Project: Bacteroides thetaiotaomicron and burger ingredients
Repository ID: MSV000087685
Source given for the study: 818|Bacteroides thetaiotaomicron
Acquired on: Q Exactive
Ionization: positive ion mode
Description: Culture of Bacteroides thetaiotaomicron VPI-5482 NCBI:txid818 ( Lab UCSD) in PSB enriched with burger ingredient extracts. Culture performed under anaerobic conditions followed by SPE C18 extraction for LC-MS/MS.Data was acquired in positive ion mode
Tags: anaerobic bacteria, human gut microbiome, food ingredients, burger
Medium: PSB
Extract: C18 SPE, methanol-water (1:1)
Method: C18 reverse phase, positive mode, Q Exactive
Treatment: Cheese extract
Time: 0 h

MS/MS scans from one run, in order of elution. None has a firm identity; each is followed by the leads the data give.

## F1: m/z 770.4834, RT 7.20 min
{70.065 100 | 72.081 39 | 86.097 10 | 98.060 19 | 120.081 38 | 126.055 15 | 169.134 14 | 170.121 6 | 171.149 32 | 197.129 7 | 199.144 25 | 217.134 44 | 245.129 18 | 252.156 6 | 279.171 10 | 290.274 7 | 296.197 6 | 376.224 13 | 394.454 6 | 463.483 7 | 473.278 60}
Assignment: Ion C40H64N7O8+, likely [M+H]+ of C40H63N7O8; structure open.
Possible structures for C40H63N7O8 [M+H]+ (probability): CC(C)CC(NC(=O)C(Cc1ccccc1)NC(=O)C1CCCN1C(=O)C1CCCN1C(=O)C(NC(=O)C(NC(=O)C(N)C(C)C)C(C)C)C(C)C)C(=O)O (in silico) 13% | CCC(C)C(NC(=O)C(Cc1ccccc1)NC(=O)C1CCCN1C(=O)C1CCCN1C(=O)C(NC(=O)C(NC(=O)C(N)C(C)C)C(C)C)C(C)C)C(=O)O (in silico) 3% | something else 84%
Fragment ions: 70.065 = C4H8N+ | 72.081 = C4H10N+ | 86.097 = C5H12N+ | 98.060 = C5H8NO+ | 120.081 = C8H10N+ | 126.055 = C6H8NO2+ | 169.134 = C9H17N2O+ | 171.149 = C9H19N2O+ | 197.129 = C10H17N2O2+ | 199.144 = C10H19N2O2+ | 217.134 = C13H17N2O+ | 245.129 = C14H17N2O2+ | 279.171 = C15H23N2O3+ | 296.197 = C15H26N3O3+

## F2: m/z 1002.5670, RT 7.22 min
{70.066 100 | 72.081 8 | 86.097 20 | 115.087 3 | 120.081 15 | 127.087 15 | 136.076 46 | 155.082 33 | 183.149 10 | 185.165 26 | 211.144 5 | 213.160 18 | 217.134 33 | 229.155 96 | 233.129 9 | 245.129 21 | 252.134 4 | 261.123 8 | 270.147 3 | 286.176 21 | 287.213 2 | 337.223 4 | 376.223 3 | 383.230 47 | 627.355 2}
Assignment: Tentative composition C52H76N9O11+.
Fragment ions: 70.066 = C4H8N+ | 72.081 = C4H10N+ | 86.097 = C5H12N+ | 120.081 = C8H10N+ | 127.087 = C6H11N2O+ | 136.076 = C8H10NO+ | 155.082 = C7H11N2O2+ | 183.149 = C10H19N2O+ | 185.165 = C10H21N2O+ | 211.144 = C11H19N2O2+ | 213.160 = C11H21N2O2+ | 217.134 = C13H17N2O+ | 229.155 = C11H21N2O3+ | 233.129 = C13H17N2O2+ | 245.129 = C14H17N2O2+ | 252.134 = C12H18N3O3+ | 261.123 = C14H17N2O3+ | 286.176 = C13H24N3O4+

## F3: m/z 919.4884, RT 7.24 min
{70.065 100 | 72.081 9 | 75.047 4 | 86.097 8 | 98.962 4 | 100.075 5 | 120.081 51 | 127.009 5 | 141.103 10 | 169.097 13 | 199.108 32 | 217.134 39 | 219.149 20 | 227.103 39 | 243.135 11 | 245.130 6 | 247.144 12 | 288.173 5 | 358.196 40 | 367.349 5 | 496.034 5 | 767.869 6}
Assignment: Low-mass fragments fit 169.097 C8H13N2O2+, 141.103 C7H13N2O+, 120.081 C8H10N+, 86.097 C5H12N+, 72.081 C4H10N+, 70.065 C4H8N+. Formula: undetermined. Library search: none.

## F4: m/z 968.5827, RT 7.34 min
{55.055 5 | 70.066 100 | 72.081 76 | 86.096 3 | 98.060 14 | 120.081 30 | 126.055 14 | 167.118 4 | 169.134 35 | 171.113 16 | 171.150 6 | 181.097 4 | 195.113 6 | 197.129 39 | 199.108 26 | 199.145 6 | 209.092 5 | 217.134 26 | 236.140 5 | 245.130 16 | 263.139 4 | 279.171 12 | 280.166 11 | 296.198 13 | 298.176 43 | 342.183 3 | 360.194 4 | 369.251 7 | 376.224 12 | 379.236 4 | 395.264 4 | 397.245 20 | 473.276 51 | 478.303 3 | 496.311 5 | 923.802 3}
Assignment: Tentatively CC(C)CC(NC(=O)C(Cc1ccccc1)NC(=O)C1CCCN1C(=O)C1CCCN1C(=O)C(NC(=O)C(NC(=O)C(NC(=O)C1CCCN1C(=O)C(N)C(C)O)C(C)C)C(C)C)C(C)C)C(=O)O or a related isomer (C49H77N9O11, [M+H]+). Class: Polypeptides.
Possible structures for C49H77N9O11 [M+H]+ (probability): CC(C)CC(NC(=O)C(Cc1ccccc1)NC(=O)C1CCCN1C(=O)C1CCCN1C(=O)C(NC(=O)C(NC(=O)C(NC(=O)C1CCCN1C(=O)C(N)C(C)O)C(C)C)C(C)C)C(C)C)C(=O)O 29% | something else 71%
Fragment ions: 55.055 = C4H7+ | 70.066 = C4H8N+ | 72.081 = C4H10N+ | 98.060 = C5H8NO+ | 120.081 = C8H10N+ | 126.055 = C6H8NO2+ | 169.134 = C9H17N2O+ | 171.113 = C8H15N2O2+ | 171.150 = C9H19N2O+ | 195.113 = C10H15N2O2+ | 197.129 = C10H17N2O2+ | 199.108 = C9H15N2O3+ | 199.145 = C10H19N2O2+ | 209.092 = C10H13N2O3+ | 217.134 = C13H17N2O+ | 236.140 = C12H18N3O2+ | 245.130 = C14H17N2O2+ | 263.139 = C14H19N2O3+ | 279.171 = C15H23N2O3+ | 280.166 = C14H22N3O3+ | 296.198 = C15H26N3O3+ | 298.176 = C14H24N3O4+

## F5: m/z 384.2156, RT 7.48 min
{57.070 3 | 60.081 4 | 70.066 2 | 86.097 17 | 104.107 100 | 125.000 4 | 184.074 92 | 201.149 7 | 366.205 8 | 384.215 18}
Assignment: Tentatively the lipid LPC 8:0 (C16H34NO7P, [M+H]+).
Fragment ions: 60.081 = C3H10N+ | 86.097 = C5H12N+ | 104.107 = C5H14NO+ | 125.000 = C2H6O4P+ | 184.074 = C5H15NO4P+ | 201.149 = C11H21O3+ | 366.205 = C16H33NO6P+ | 384.215 = C16H35NO7P+ precursor

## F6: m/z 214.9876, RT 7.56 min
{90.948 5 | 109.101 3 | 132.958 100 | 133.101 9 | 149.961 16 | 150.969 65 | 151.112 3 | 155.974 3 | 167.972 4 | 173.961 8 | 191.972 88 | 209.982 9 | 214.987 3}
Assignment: Reads as inorganic or metal-containing ion.

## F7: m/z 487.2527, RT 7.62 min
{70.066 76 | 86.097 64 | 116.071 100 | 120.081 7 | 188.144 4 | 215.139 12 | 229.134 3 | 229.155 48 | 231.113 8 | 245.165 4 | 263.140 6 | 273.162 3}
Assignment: Tentative composition C25H35N4O6+.
Possible structures for C25H34N4O6 [M+H]+ (probability): CC(C)CC(NC(=O)C(Cc1ccccc1)NC(=O)C1CCC(=O)N1)C(=O)N1CCCC1C(=O)O (in silico) 14% | something else 86%
Fragment ions: 70.066 = C4H8N+ | 86.097 = C5H12N+ | 116.071 = C5H10NO2+ | 120.081 = C8H10N+ | 188.144 = C13H18N+ | 215.139 = C10H19N2O3+ | 229.155 = C11H21N2O3+ | 231.113 = C13H15N2O2+ | 263.140 = C14H19N2O3+

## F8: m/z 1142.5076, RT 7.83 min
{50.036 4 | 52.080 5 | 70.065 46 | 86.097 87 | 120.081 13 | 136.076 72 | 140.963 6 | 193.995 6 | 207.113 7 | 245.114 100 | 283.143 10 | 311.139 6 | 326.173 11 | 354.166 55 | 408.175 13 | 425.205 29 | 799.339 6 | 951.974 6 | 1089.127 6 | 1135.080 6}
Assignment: Low-mass fragments fit 136.076 C8H10NO+, 120.081 C8H10N+, 86.097 C5H12N+, 70.065 C4H8N+. Formula: undetermined. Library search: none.

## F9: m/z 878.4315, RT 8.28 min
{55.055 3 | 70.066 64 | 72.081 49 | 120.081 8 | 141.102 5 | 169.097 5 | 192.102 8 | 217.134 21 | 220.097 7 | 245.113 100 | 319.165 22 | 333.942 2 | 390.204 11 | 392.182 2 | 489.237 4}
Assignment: Ion C44H60N7O12+, likely [M+H]+ of C44H59N7O12; structure open.
Fragment ions: 70.066 = C4H8N+ | 72.081 = C4H10N+ | 120.081 = C8H10N+ | 141.102 = C7H13N2O+ | 169.097 = C8H13N2O2+ | 192.102 = C11H14NO2+ | 217.134 = C13H17N2O+ | 220.097 = C12H14NO3+ | 245.113 = C10H17N2O5+ | 319.165 = C17H23N2O4+

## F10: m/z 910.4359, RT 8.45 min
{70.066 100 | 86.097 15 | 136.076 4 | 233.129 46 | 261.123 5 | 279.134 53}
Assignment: Low-mass fragments fit 86.097 C5H12N+, 70.066 C4H8N+. Formula: undetermined. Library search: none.

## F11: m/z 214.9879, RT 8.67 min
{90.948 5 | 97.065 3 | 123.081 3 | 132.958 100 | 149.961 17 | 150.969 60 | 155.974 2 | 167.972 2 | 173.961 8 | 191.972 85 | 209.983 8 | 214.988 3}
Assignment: Reads as inorganic or metal-containing ion.

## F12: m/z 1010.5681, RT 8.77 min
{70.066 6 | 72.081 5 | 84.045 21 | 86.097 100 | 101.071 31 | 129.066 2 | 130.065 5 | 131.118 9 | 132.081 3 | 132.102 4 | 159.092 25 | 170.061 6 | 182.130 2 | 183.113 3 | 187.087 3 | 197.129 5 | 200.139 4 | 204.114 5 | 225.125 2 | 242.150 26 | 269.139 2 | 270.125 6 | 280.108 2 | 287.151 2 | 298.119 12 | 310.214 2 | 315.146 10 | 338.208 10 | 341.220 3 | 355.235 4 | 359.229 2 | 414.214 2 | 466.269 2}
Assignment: Tentative composition C49H76N11O12+.
Fragment ions: 70.066 = C4H8N+ | 72.081 = C4H10N+ | 84.045 = C4H6NO+ | 86.097 = C5H12N+ | 101.071 = C4H9N2O+ | 130.065 = C9H8N+ | 131.118 = C6H15N2O+ | 132.102 = C6H14NO2+ | 159.092 = C10H11N2+ | 170.061 = C11H8NO+ | 197.129 = C10H17N2O2+ | 200.139 = C9H18N3O2+ | 204.114 = C11H14N3O+ | 242.150 = C11H20N3O3+ | 270.125 = C15H16N3O2+ | 298.119 = C16H16N3O3+ | 315.146 = C16H19N4O3+

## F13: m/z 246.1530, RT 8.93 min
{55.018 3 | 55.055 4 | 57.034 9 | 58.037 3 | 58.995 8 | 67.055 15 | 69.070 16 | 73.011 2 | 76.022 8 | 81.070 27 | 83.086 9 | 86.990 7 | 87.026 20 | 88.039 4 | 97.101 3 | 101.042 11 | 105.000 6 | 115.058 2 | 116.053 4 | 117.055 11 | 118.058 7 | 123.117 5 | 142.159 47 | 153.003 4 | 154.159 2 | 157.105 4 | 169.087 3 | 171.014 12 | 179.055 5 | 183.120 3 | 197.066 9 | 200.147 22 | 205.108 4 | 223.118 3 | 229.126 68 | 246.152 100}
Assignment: Tentatively 2-octyl-1,3-thiazolidine-4-carboxylic acid, CCCCCCCCC1NC(C(=O)O)CS1 (C12H23NO2S, [M+H]+).
Possible structures for C12H23NO2S [M+H]+ (probability): 2-octyl-1,3-thiazolidine-4-carboxylic acid, CCCCCCCCC1NC(C(=O)O)CS1 69% | something else 31%
Fragment ions: 55.018 = C3H3O+ | 55.055 = C4H7+ | 57.034 = C3H5O+ | 58.995 = C2H3S+ | 67.055 = C5H7+ | 69.070 = C5H9+ | 76.022 = C2H6NS+ | 81.070 = C6H9+ | 83.086 = C6H11+ | 86.990 = C3H3OS+ | 87.026 = C4H7S+ | 88.039 = C3H6NO2+ | 101.042 = C5H9S+ | 105.000 = C3H5O2S+ | 116.053 = C5H10NS+ | 123.117 = C9H15+ | 142.159 = C9H20N+ | 157.105 = C9H17S+ | 183.120 = C11H19S+ | 200.147 = C11H22NS+ | 229.126 = C12H21O2S+ | 246.152 = C12H24NO2S+ precursor

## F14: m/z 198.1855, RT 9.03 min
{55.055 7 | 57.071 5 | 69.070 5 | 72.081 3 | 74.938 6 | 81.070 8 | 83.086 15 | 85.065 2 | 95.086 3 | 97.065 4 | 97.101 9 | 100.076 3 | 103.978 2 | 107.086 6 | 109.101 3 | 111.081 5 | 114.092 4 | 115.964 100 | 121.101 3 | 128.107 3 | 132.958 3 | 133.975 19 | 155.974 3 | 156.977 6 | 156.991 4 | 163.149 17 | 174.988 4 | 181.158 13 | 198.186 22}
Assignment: The ion is C12H24NO+. Much of the strong signal is not assigned to this ion.

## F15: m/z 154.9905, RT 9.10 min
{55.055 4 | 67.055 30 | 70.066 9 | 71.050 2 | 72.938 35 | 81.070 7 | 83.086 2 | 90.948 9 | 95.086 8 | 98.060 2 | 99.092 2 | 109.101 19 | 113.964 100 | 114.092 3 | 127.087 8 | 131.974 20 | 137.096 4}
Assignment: Probably not a sample metabolite as such: iron adduct ion, FeC4H7N2O+.

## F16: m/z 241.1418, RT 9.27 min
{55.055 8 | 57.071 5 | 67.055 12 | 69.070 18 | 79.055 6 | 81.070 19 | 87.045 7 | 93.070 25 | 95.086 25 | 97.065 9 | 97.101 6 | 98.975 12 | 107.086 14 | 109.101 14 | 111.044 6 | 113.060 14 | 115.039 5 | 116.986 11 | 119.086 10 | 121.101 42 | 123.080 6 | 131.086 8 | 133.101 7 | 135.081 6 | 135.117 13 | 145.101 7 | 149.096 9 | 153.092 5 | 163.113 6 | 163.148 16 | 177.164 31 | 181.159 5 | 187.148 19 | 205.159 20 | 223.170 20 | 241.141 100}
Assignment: Likely the lipid MG 8:0 (C11H22O4, [M+Na]+). This ion alone may not settle the call.
Fragment ions: 55.055 = C4H7+ | 57.071 = C4H9+ | 67.055 = C5H7+ | 69.070 = C5H9+ | 79.055 = C6H7+ | 81.070 = C6H9+ | 87.045 = C4H7O2+ | 93.070 = C7H9+ | 95.086 = C7H11+ | 97.065 = C6H9O+ | 97.101 = C7H13+ | 107.086 = C8H11+ | 109.101 = C8H13+ | 111.044 = C6H7O2+ | 113.060 = C6H9O2+ | 115.039 = C5H7O3+ | 119.086 = C9H11+ | 121.101 = C9H13+ | 123.080 = C8H11O+ | 131.086 = C10H11+ | 133.101 = C10H13+ | 135.081 = C9H11O+ | 135.117 = C10H15+ | 145.101 = C11H13+ | 149.096 = C10H13O+ | 153.092 = C9H13O2+ | 163.113 = C11H15O+ | 241.141 = C11H22NaO4+ precursor
